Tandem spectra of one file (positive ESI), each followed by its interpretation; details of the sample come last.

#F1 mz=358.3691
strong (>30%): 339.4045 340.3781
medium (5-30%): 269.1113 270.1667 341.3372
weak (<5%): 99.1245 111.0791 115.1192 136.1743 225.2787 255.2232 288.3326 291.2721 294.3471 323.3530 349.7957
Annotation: Ion formula probably C22H48NO2+. This scan alone may not settle the call. Some main peaks are unassigned, so the spectrum may be mixed. RT = 14.0 min

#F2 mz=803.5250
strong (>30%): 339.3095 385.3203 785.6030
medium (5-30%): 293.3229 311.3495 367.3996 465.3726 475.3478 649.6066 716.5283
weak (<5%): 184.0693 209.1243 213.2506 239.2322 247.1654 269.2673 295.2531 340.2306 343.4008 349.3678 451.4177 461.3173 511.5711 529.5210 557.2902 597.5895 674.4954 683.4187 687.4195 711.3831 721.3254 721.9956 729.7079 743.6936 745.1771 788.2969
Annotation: Ion formula probably C46H76O9P+. This scan alone may not settle the call. Some main peaks are unassigned, so the spectrum may be mixed. RT = 14.2 min

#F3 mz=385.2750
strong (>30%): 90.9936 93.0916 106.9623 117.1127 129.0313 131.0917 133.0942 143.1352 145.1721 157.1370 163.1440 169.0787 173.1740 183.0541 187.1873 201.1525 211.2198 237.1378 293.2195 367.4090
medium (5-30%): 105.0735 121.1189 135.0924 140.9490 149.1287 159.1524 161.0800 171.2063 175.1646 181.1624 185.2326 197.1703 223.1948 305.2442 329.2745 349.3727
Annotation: Ion formula C25H37O3+; adduct and structure open. This scan alone may not settle the call. Some main peaks are unassigned, so the spectrum may be mixed. RT = 14.1 min

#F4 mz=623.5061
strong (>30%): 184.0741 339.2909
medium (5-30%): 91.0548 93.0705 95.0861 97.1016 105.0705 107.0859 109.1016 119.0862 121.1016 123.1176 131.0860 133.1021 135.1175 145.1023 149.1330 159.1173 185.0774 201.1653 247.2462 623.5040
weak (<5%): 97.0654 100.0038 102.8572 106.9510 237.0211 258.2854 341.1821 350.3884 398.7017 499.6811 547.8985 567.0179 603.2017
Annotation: Ranked ion formulas (unconfirmed): C41H67O4+, score 0.80. Under C41H67O4+: fragment formulas: 339.2909 C21H39O3+, 201.1653 C15H21+, 159.1173 C12H15+, 149.1330 C11H17+, 145.1023 C11H13+, 135.1175 C10H15+, 133.1021 C10H13+, 131.0860 C10H11+, 123.1176 C9H15+, 121.1016 C9H13+, 119.0862 C9H11+, 109.1016 C8H13+, 107.0859 C8H11+, 105.0705 C8H9+, 97.1016 C7H13+, 95.0861 C7H11+, 93.0705 C7H9+, 91.0548 C7H7+. RT = 14.1 min

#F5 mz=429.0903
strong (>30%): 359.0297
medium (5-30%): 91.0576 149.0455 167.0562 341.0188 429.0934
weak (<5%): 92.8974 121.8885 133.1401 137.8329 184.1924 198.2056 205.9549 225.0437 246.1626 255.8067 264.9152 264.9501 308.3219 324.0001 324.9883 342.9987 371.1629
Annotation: Reads as siloxane background ion. Estimated probability 0.95. RT = 13.9 min

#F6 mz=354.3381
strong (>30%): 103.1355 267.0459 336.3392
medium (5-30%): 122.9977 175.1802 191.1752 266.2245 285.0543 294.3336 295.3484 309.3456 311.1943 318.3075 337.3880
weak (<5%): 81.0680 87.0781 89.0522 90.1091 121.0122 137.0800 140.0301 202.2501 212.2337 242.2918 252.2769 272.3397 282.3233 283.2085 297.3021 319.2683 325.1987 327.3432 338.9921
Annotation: Ion formula C22H44NO2+; adduct and structure open. This scan alone may not settle the call. Some main peaks are unassigned, so the spectrum may be mixed. RT = 14.2 min

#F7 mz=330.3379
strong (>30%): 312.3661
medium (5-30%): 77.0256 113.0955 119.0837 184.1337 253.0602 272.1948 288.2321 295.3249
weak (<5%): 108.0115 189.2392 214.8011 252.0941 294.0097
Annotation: Ion formula probably C20H44NO2+. Some main peaks are unassigned, so the spectrum may be mixed. RT = 14.0 min

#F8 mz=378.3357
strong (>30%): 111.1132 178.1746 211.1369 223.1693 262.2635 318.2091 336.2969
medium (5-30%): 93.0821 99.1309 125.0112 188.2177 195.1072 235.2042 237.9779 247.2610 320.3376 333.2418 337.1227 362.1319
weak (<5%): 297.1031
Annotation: Ion formula probably C22H45NNaO2+. Another ion of the same compound would help confirm this. Some main peaks are unassigned, so the spectrum may be mixed. RT = 14.2 min

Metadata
Sample origin: Homo sapiens
Mass spectrometer: LTQ Orbitrap Velos
Preparation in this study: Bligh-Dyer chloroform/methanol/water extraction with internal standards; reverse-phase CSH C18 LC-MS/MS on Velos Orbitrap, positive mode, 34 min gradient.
Run details: treatment: viral protein NSP10 plasmid; time: 48 h; strain: HEK293T; material: cells
Study: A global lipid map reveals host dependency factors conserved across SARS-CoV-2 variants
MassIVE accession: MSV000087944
